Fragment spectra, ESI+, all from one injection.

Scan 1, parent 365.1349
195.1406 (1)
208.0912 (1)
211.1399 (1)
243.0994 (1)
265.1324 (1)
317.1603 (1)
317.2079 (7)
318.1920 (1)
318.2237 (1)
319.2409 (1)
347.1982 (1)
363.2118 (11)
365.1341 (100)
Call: The ion is C20H22NaO5+. This ion alone may not settle the call. Retention 6.0 min.

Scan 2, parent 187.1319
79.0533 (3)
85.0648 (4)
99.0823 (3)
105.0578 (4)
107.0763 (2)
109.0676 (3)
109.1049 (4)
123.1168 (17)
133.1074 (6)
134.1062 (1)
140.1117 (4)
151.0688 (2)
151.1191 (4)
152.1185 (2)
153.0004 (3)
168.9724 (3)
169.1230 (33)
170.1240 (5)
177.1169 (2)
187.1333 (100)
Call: Ion C10H19O3+, likely [M+H]+ of C10H18O3; structure open. Estimated probability 0.87. Retention 6.2 min.
Candidates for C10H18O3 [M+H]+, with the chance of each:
  10-oxocapric acid, O=CCCCCCCCCC(=O)O (11%)
  5-(1-hydroxy-3-methylbutyl)-4-methyloxolan-2-one, CC(C)CC(O)C1OC(=O)CC1C (6%)
  9-oxo capric acid, CC(=O)CCCCCCCC(=O)O (4%)
  other (79%)
Fragment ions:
  79.0533 C6H7+
  85.0648 C5H9O+
  123.1168 C9H15+ (CH2O2 + H2O lost)
  169.1230 C10H17O2+ (H2O lost)
  187.1333 precursor

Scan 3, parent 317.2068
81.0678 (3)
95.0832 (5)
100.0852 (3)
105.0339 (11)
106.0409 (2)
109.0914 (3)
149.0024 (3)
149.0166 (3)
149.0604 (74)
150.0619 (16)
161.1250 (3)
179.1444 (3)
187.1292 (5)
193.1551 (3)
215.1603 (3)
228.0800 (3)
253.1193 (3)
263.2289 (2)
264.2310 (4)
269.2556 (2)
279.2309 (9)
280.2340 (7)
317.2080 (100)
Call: Tentative composition C20H29O3+. This scan alone may not settle the call. Estimated probability 0.68. Retention 6.2 min.
Fragment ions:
  105.0339 C7H5O+
  149.0604 C9H9O2+
  179.1444 C12H19O+
  317.2080 precursor

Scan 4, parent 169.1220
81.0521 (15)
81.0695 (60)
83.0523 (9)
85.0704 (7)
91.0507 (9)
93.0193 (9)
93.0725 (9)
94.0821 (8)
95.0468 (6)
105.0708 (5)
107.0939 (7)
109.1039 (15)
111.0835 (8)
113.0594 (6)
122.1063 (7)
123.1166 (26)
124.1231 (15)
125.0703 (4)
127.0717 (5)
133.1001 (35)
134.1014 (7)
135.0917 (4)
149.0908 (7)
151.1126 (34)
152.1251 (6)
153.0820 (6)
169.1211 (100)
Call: Ion C10H17O2+, likely [M+H]+ of C10H16O2; structure open. Estimated probability 0.83. Retention 6.3 min.
Candidates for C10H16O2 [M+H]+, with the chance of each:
  5-hex-4-enyloxolan-2-one, CC=CCCCC1CCC(=O)O1 (15%)
  Massoia lactone, CCCCCC1CC=CC(=O)O1 (10%)
  jasmolactone, CC=CCCC1CCCC(=O)O1 (9%)
  4-(4-methylpent-3-en-1-yl)butyrolactone, CC(C)=CCCC1COC(=O)C1 (4%)
  UNII-X12NB2ST6R, CCC=CCCC1CCC(=O)O1 (4%)
  other (58%)
Fragment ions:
  81.0695 C6H9+ (C4H8O2 lost)
  105.0708 C8H9+ (C2H8O2 lost)
  113.0594 C6H9O2+ (C4H8 lost)
  123.1166 C9H15+ (CH2O2 lost)
  133.1001 C10H13+ (2 H2O lost)
  151.1126 C10H15O+ (H2O lost)
  169.1211 precursor

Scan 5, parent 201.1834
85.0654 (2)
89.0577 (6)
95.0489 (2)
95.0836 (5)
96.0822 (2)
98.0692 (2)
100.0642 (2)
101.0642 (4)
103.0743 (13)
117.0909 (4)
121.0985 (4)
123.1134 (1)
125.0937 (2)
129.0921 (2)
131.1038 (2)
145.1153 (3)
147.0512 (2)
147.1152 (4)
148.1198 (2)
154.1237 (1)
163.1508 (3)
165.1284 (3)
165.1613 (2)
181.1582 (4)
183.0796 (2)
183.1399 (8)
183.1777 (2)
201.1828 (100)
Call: Tentative composition C12H25O2+. Retention 6.2 min.

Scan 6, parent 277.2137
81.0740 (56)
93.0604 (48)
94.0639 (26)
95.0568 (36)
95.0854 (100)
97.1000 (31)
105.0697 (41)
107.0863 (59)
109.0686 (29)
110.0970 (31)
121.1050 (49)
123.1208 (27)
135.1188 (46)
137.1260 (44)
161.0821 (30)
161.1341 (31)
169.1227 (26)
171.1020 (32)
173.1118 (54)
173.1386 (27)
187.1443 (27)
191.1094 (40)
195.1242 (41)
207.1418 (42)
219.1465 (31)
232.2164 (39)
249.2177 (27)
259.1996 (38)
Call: Losses from the precursor: CO to 249.2177. By mass alone: 97.1000 C7H13+. Retention 6.2 min.

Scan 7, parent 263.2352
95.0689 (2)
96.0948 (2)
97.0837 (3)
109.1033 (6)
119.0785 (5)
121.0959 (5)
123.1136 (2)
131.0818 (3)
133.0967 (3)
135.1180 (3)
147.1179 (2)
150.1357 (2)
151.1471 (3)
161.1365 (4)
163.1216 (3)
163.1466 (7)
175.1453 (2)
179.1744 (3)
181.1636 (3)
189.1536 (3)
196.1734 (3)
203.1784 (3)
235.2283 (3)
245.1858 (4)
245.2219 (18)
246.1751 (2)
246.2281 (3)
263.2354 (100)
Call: Tentative composition C18H31O+. Retention 6.2 min.

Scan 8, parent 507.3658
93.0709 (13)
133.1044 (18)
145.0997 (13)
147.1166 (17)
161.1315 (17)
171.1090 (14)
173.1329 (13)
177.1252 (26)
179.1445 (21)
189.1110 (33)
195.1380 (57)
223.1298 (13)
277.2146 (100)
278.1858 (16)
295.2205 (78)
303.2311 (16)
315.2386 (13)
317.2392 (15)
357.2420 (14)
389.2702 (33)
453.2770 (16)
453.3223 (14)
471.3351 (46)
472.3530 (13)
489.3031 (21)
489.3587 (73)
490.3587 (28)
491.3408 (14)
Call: Tentative composition C30H51O6+. Estimated probability 0.67. Retention 6.0 min.
Fragment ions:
  93.0709 C7H9+
  145.0997 C11H13+
  147.1166 C11H15+
  161.1315 C12H17+
  173.1329 C13H17+
  179.1445 C12H19O+
  189.1110 C9H17O4+
  195.1380 C12H19O2+
  277.2146 C18H29O2+
  303.2311 C20H31O2+
  389.2702 C24H37O4+
  453.3223 C26H45O6+ (C4H6 lost)
  489.3587 C30H49O5+ (H2O lost)
  491.3408 C29H47O6+ (CH4 lost)

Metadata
Species: Homo sapiens
Mass spectrometer: maXis
Preparation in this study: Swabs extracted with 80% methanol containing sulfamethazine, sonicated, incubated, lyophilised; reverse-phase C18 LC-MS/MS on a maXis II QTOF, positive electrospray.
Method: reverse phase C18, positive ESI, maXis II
Clinical group: deceased
Material: skin swab
Extract: 80% methanol
Treatment: decomposition of donor body outdoors
Title: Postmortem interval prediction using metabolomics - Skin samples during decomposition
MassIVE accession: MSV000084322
